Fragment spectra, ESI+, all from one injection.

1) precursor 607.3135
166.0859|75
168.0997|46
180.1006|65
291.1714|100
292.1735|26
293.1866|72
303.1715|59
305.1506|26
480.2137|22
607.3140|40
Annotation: Likely formula C33H42N4O7 ([M+H]+, ion C33H43N4O7+). Estimated probability 0.74. Eluted at 3.4 min.
Peak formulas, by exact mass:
166.0859 C9H12NO2+
168.0997 C7H12N4O+•
180.1006 C10H14NO2+
607.3140 C33H43N4O7+ (precursor)

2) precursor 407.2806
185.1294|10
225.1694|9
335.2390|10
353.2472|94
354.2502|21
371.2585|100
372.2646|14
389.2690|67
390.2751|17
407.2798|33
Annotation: Tentatively 3-Dehydrocholic acid, CC(CCC(=O)O)C1CCC2C3C(O)CC4CC(=O)CCC4(C)C3CC(O)C12C or a related isomer (C24H38O5, [M+H]+). Likely class: Steroids and steroid derivatives. Estimated probability 0.50. Eluted at 3.4 min.
Peak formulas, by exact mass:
353.2472 C24H33O2+ loss of 3 H2O
371.2585 C24H35O3+ loss of 2 H2O
389.2690 C24H37O4+ loss of H2O
407.2798 C24H39O5+ (precursor)
Ranked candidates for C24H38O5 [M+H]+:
3-Dehydrocholic acid, CC(CCC(=O)O)C1CCC2C3C(O)CC4CC(=O)CCC4(C)C3CC(O)C12C, p=0.24
none of these, p=0.76

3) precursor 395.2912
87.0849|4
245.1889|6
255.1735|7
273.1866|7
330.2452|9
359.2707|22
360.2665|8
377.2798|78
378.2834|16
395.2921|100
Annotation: Ranked ion formulas (unconfirmed): C22H39N2O4+ (52% of fragment height). Top candidate: [M+H]+ of C22H38N2O4. Under C22H39N2O4+: main product ions: 377.2798 C22H37N2O3+, 245.1889 C17H25O+. Losses from the precursor: H2O to 377.2798, 2 H2O to 359.2707. Eluted at 3.4 min.

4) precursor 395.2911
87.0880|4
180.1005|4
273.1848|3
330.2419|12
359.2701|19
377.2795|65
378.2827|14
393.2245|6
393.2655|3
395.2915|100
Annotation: Tentative composition C22H39N2O4+. This scan alone may not settle the call. Estimated probability 0.87. Eluted at 3.4 min.
Peak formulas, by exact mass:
180.1005 C10H14NO2+
330.2419 C21H32NO2+ loss of CH7NO2
359.2701 C22H35N2O2+ loss of 2 H2O
377.2795 C22H37N2O3+ loss of H2O
395.2915 C22H39N2O4+ (precursor)

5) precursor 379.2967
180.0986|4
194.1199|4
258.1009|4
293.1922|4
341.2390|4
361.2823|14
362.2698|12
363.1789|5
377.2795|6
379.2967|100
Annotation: Tentative composition C22H39N2O3+. Eluted at 3.4 min.

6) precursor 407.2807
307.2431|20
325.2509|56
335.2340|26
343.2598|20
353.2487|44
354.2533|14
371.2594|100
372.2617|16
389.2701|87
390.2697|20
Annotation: Tentative composition C24H39O5+. This scan alone may not settle the call. Eluted at 3.5 min.

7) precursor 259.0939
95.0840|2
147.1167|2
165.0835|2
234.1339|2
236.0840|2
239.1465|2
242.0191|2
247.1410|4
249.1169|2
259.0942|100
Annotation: Tentative composition C13H16NaO4+. This scan alone may not settle the call. Eluted at 3.5 min.

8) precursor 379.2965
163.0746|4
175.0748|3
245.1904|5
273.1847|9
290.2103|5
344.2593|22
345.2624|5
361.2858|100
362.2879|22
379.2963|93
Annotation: Likely formula C22H38N2O3 ([M+H]+, ion C22H39N2O3+). Estimated probability 0.80. Eluted at 3.5 min.
Peak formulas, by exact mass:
245.1904 C17H25O+
290.2103 C18H28NO2+ loss of C4H11NO
344.2593 C22H34NO2+ loss of H2O + NH3
361.2858 C22H37N2O2+ loss of H2O
379.2963 C22H39N2O3+ (precursor)

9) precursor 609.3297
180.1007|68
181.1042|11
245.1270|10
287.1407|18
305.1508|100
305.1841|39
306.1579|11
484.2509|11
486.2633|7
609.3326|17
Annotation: Tentative composition C33H45N4O7+. Estimated probability 0.79. Eluted at 3.5 min.
Peak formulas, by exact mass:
180.1007 C10H14NO2+
245.1270 C14H17N2O2+
287.1407 C21H19O+
305.1841 C17H25N2O3+
306.1579 C19H20N3O+
486.2633 C31H36NO4+
609.3326 C33H45N4O7+ (precursor)
Ranked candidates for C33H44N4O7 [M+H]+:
CCC1=C(C)C(Cc2[nH]c(Cc3[nH]c(CC4NC(=O)C(C)=C4CCO)c(C)c3CCC(=O)O)c(CCC(=O)O)c2C)NC1=O, p=0.13
none of these, p=0.87

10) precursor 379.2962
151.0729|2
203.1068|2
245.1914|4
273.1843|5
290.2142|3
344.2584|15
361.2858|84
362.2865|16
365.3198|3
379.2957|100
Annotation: Likely formula C22H38N2O3 ([M+H]+, ion C22H39N2O3+). Estimated probability 0.79. Eluted at 3.5 min.
Peak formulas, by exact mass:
344.2584 C22H34NO2+ loss of H2O + NH3
361.2858 C22H37N2O2+ loss of H2O
379.2957 C22H39N2O3+ (precursor)

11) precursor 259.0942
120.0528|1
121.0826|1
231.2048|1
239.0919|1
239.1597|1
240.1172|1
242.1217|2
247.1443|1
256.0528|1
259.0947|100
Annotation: Tentative composition C13H16NaO4+. This scan alone may not settle the call. Eluted at 3.5 min.

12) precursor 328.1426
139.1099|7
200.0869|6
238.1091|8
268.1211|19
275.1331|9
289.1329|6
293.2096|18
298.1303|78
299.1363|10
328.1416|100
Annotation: Ranked ion formulas (unconfirmed): C12H26NO7S+ (57% of fragment height). Losses from the precursor: CH2O to 298.1303, C2H4O2 to 268.1211. Eluted at 3.6 min.

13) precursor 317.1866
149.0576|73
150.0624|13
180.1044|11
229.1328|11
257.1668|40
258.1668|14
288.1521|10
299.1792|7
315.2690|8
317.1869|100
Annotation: Tentative composition C18H25N2O3+. This scan alone may not settle the call. Eluted at 3.6 min.

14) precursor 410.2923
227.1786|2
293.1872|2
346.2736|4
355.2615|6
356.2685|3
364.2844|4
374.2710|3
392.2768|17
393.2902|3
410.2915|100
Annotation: Losses from the precursor: 2 H2O to 374.2710, CH2O2 to 364.2844, CH2O2 + H2O to 346.2736. Eluted at 3.6 min.

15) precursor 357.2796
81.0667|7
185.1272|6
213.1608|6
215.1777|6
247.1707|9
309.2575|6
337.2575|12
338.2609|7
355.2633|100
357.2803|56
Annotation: Ranked ion formulas (unconfirmed): C24H37O2+ (63% of fragment height). Under C24H37O2+: peaks explained: 309.2575 C23H33+, 215.1777 C16H23+. Eluted at 3.6 min.

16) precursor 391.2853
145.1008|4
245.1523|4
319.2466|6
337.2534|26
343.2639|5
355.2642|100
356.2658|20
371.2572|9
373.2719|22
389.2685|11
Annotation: Composition C24H39O4+; not identified further. Eluted at 3.6 min.

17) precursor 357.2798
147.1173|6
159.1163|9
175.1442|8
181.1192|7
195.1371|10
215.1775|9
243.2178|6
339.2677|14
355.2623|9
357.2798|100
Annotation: Tentative composition C24H37O2+. Eluted at 3.6 min.

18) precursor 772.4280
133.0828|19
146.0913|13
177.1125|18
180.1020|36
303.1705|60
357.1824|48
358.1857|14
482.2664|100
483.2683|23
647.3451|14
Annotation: Fragments with one fitting formula: 146.0913 C5H12N3O2+. Eluted at 3.6 min.

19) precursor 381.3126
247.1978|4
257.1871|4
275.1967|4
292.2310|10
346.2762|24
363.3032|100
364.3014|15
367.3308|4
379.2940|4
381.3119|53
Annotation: Ranked ion formulas (unconfirmed): C27H41O+ (24% of fragment height). Eluted at 3.7 min.

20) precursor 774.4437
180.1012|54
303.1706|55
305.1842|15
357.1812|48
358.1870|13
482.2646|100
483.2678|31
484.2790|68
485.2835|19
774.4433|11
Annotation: Tentative composition C43H60N5O8+. Estimated probability 0.60. Eluted at 3.7 min.
Peak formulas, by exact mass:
180.1012 C10H14NO2+
303.1706 C17H23N2O3+
305.1842 C17H25N2O3+
774.4433 C43H60N5O8+ (precursor)

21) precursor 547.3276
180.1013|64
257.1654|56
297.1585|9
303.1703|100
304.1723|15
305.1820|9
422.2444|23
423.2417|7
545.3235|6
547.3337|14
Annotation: Tentative composition C32H43N4O4+. Estimated probability 0.58. Eluted at 3.7 min.
Peak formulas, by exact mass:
180.1013 C10H14NO2+
257.1654 C16H21N2O+
297.1585 C18H21N2O2+
303.1703 C17H23N2O3+
423.2417 C29H31N2O+

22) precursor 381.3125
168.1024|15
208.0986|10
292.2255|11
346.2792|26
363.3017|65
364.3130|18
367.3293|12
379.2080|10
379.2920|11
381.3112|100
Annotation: Tentative composition C22H41N2O3+. This scan alone may not settle the call. Eluted at 3.7 min.

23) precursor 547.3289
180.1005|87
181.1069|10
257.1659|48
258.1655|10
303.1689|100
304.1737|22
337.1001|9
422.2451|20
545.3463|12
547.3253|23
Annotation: Tentative composition C32H43N4O4+. Estimated probability 0.58. Eluted at 3.7 min.
Peak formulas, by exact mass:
180.1005 C10H14NO2+
303.1689 C17H23N2O3+
422.2451 C30H32NO+
547.3253 C32H43N4O4+ (precursor)

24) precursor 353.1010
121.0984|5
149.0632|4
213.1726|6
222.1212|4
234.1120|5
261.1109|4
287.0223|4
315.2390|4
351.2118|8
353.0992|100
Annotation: Tentative composition C18H18NaO6+. Another ion of the same compound would help confirm this. Eluted at 3.7 min.

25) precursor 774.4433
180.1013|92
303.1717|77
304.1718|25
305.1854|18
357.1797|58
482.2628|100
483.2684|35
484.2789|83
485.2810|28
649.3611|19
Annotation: Tentative composition C43H60N5O8+. Estimated probability 0.60. Eluted at 3.7 min.
Peak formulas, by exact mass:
180.1013 C10H14NO2+
305.1854 C17H25N2O3+
357.1797 C20H25N2O4+
482.2628 C27H36N3O5+
484.2789 C27H38N3O5+

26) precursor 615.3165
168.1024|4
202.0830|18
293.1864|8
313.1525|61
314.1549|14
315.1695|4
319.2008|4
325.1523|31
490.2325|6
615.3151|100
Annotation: [M+Na]+ of C33H44N4O6; best candidate, uncertain: Urobilinogen, CCC1=C(C)C(Cc2[nH]c(Cc3[nH]c(CC4NC(=O)C(C)=C4CC)c(C)c3CCC(=O)O)c(CCC(=O)O)c2C)NC1=O. Likely class: Tetrapyrroles and derivatives. Estimated probability 0.53. Eluted at 3.7 min.
Peak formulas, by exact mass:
168.1024 C9H14NO2+
202.0830 C10H13NNaO2+
615.3151 C33H44N4NaO6+ (precursor)
Ranked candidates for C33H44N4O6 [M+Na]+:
Urobilinogen, CCC1=C(C)C(Cc2[nH]c(Cc3[nH]c(CC4NC(=O)C(C)=C4CC)c(C)c3CCC(=O)O)c(CCC(=O)O)c2C)NC1=O, p=0.53
CCC1=C(C)C(Cc2[nH]c(Cc3[nH]c(CC4NC(=O)C(CC)=C4C)c(C)c3CCC(=O)O)c(CCC(=O)O)c2C)NC1=O, p=0.16
none of these, p=0.31

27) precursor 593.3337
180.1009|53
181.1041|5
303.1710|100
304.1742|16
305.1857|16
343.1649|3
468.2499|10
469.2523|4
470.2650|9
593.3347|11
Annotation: [M+H]+ of C33H44N4O6; best candidate, uncertain: Urobilinogen, CCC1=C(C)C(Cc2[nH]c(Cc3[nH]c(CC4NC(=O)C(C)=C4CC)c(C)c3CCC(=O)O)c(CCC(=O)O)c2C)NC1=O. Estimated probability 0.64. Eluted at 3.7 min.
Peak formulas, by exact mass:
180.1009 C10H14NO2+
305.1857 C17H25N2O3+
593.3347 C33H45N4O6+ (precursor)
Ranked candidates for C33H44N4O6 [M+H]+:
Urobilinogen, CCC1=C(C)C(Cc2[nH]c(Cc3[nH]c(CC4NC(=O)C(C)=C4CC)c(C)c3CCC(=O)O)c(CCC(=O)O)c2C)NC1=O, p=0.64
CCC1=C(C)C(Cc2[nH]c(Cc3[nH]c(CC4NC(=O)C(CC)=C4C)c(C)c3CCC(=O)O)c(CCC(=O)O)c2C)NC1=O, p=0.06
none of these, p=0.30

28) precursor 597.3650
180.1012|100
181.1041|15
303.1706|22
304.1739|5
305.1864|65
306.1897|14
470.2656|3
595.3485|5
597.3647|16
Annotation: [M+H]+ of C33H48N4O6, probably Stercobilinogen, CCC1C(=O)NC(Cc2[nH]c(Cc3[nH]c(CC4NC(=O)C(C)C4CC)c(C)c3CCC(=O)O)c(CCC(=O)O)c2C)C1C. Estimated probability 0.72. Eluted at 3.8 min.
Peak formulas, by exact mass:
180.1012 C10H14NO2+
303.1706 C17H23N2O3+
597.3647 C33H49N4O6+ (precursor)
Ranked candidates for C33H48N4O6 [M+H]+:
Stercobilinogen, CCC1C(=O)NC(Cc2[nH]c(Cc3[nH]c(CC4NC(=O)C(C)C4CC)c(C)c3CCC(=O)O)c(CCC(=O)O)c2C)C1C, p=0.72
none of these, p=0.28

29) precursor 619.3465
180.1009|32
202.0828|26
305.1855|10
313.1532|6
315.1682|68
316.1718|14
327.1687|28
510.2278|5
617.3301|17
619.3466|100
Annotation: [M+Na]+ of C33H48N4O6, probably Stercobilinogen, CCC1C(=O)NC(Cc2[nH]c(Cc3[nH]c(CC4NC(=O)C(C)C4CC)c(C)c3CCC(=O)O)c(CCC(=O)O)c2C)C1C. Estimated probability 0.72. Eluted at 3.8 min.
Peak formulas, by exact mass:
180.1009 C10H14NO2+
619.3466 C33H48N4NaO6+ (precursor)
Ranked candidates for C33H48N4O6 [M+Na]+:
Stercobilinogen, CCC1C(=O)NC(Cc2[nH]c(Cc3[nH]c(CC4NC(=O)C(C)C4CC)c(C)c3CCC(=O)O)c(CCC(=O)O)c2C)C1C, p=0.72
none of these, p=0.28

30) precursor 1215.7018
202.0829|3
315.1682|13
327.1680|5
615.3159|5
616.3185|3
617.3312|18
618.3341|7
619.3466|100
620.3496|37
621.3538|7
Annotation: Tentative composition C66H96N8NaO12+. Some main peaks are unassigned, so the spectrum may be mixed. Eluted at 3.8 min.

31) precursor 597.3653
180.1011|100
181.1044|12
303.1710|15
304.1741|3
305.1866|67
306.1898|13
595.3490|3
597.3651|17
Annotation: [M+H]+ of C33H48N4O6, probably Stercobilinogen, CCC1C(=O)NC(Cc2[nH]c(Cc3[nH]c(CC4NC(=O)C(C)C4CC)c(C)c3CCC(=O)O)c(CCC(=O)O)c2C)C1C. Estimated probability 0.72. Eluted at 3.8 min.
Peak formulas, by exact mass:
180.1011 C10H14NO2+
597.3651 C33H49N4O6+ (precursor)
Ranked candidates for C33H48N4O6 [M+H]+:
Stercobilinogen, CCC1C(=O)NC(Cc2[nH]c(Cc3[nH]c(CC4NC(=O)C(C)C4CC)c(C)c3CCC(=O)O)c(CCC(=O)O)c2C)C1C, p=0.72
none of these, p=0.28

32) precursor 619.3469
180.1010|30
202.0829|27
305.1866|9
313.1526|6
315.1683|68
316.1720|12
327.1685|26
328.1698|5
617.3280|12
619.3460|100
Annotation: [M+Na]+ of C33H48N4O6; best candidate, uncertain: Stercobilinogen, CCC1C(=O)NC(Cc2[nH]c(Cc3[nH]c(CC4NC(=O)C(C)C4CC)c(C)c3CCC(=O)O)c(CCC(=O)O)c2C)C1C. Estimated probability 0.68. Eluted at 3.8 min.
Peak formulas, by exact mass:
180.1010 C10H14NO2+
202.0829 C10H13NNaO2+
619.3460 C33H48N4NaO6+ (precursor)
Ranked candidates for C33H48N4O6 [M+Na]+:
Stercobilinogen, CCC1C(=O)NC(Cc2[nH]c(Cc3[nH]c(CC4NC(=O)C(C)C4CC)c(C)c3CCC(=O)O)c(CCC(=O)O)c2C)C1C, p=0.68
none of these, p=0.32

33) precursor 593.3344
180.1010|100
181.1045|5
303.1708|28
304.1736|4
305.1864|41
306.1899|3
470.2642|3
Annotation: [M+H]+ of C33H44N4O6; best candidate, uncertain: Urobilinogen, CCC1=C(C)C(Cc2[nH]c(Cc3[nH]c(CC4NC(=O)C(C)=C4CC)c(C)c3CCC(=O)O)c(CCC(=O)O)c2C)NC1=O. Estimated probability 0.62. Eluted at 3.8 min.
Peak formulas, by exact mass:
180.1010 C10H14NO2+
Ranked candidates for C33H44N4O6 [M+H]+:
Urobilinogen, CCC1=C(C)C(Cc2[nH]c(Cc3[nH]c(CC4NC(=O)C(C)=C4CC)c(C)c3CCC(=O)O)c(CCC(=O)O)c2C)NC1=O, p=0.62
CCC1=C(C)C(Cc2[nH]c(Cc3[nH]c(CC4NC(=O)C(CC)=C4C)c(C)c3CCC(=O)O)c(CCC(=O)O)c2C)NC1=O, p=0.06
none of these, p=0.32

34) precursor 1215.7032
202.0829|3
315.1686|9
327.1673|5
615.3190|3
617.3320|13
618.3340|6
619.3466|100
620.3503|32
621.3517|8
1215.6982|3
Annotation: Tentative composition C66H96N8NaO12+. Some main peaks are unassigned, so the spectrum may be mixed. Eluted at 3.8 min.

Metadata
Species: Homo sapiens
Mass spectrometer: maXis
Study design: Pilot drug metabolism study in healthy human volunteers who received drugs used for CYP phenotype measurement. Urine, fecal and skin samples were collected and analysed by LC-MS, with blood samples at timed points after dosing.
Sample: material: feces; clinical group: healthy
Study: DrugMetabolism
MassIVE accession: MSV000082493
